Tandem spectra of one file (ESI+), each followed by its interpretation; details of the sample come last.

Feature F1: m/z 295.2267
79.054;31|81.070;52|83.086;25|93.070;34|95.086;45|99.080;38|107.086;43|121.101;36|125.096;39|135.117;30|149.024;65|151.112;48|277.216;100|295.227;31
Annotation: Ion C18H31O3+, likely [M+H]+ of C18H30O3; structure open. Observed at 227 s.
Assigned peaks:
- 79.054 C6H7+
- 81.070 C6H9+
- 83.086 C6H11+
- 93.070 C7H9+
- 95.086 C7H11+
- 99.080 C6H11O+
- 107.086 C8H11+
- 121.101 C9H13+
- 125.096 C8H13O+
- 135.117 C10H15+
- 151.112 C10H15O+
- 277.216 C18H29O2+
- 295.227 precursor

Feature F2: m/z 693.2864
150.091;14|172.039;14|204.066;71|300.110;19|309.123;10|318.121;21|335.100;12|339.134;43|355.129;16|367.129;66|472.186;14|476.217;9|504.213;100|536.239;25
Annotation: By mass alone: 150.091 C9H12NO+. Ranked ion formulas (unconfirmed): C33H45N2O14+ (score 0.20, explains 96%). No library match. Observed at 215 s.

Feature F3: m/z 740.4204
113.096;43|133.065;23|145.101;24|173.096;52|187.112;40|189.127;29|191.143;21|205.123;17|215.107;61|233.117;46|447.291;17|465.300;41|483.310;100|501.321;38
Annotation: Likely Arvenin II, CC(=O)OC(C)(C)CCC(=O)C(C)(O)C1C(O)CC2(C)C3CC=C4C(CC(OC5OC(CO)C(O)C(O)C5O)C(=O)C4(C)C)C3(C)C(=O)CC12C or a close isomer (C38H58O13, [M+NH4]+). Likely class: Steroids and steroid derivatives. Observed at 219 s.
Assigned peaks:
- 113.096 C7H13O+
- 133.065 C9H9O+
- 145.101 C11H13+
- 173.096 C12H13O+
- 187.112 C13H15O+
- 189.127 C13H17O+
- 191.143 C13H19O+
- 205.123 C13H17O2+
- 215.107 C14H15O2+
- 233.117 C14H17O3+
- 483.310 C30H43O5+
- 501.321 C30H45O6+

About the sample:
Organism or sample type: Cucumis melo
MS platform: Q Exactive
Sample metadata: material: leaf 5; treatment: Pseudomonas 1606
Data set: bacterized plants
Repository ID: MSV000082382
